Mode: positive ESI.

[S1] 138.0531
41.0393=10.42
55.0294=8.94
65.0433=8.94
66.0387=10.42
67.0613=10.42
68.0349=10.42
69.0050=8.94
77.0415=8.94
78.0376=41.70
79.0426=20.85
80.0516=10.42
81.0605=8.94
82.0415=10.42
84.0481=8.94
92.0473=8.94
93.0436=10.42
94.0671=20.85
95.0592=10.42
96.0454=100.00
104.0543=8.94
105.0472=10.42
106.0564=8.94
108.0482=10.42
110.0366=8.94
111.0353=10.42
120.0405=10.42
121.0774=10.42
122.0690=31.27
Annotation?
Tentative composition C7H8NO2+. This spectrum alone may not be enough to confirm it. Retention time: 3.0 min.

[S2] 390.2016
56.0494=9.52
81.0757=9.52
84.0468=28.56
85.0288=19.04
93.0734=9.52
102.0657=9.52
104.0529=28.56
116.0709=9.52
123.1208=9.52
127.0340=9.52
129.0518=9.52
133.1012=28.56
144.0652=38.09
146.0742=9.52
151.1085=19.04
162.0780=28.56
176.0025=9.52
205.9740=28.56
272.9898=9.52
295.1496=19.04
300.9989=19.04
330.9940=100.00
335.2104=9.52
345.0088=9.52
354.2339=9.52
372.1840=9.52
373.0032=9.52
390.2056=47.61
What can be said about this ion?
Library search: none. Formula: undetermined. Low-mass fragments fit 116.0709 C5H10NO2+, 102.0657 C3H8N3O+, 56.0494 C3H6N+. Retention time: 3.0 min.

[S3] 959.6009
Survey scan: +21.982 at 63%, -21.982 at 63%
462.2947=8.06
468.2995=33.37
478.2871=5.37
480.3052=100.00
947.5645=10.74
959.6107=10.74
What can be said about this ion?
Tentatively the lipid LPE 18:1 (C23H46NO7P, [2M+H]+). This ion alone may not settle the call. Retention time: 3.0 min.

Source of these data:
Sample origin: Haliotis discus hannai
Mass spectrometer: ABI Sciex 5600 TripleTOF
Treatment: 31 °C acute heat for 3 hours
Method: positive ion mode, HILIC
Acclimation: 30 °C for 62 days
Material: hepatopancreas
Run details: heat exposure: group H exposure to 31°C for 3hours; chromatography: HILIC; Acquity UPLC BEH Amide (100 x 2.1mm, 1.7µm)
Title: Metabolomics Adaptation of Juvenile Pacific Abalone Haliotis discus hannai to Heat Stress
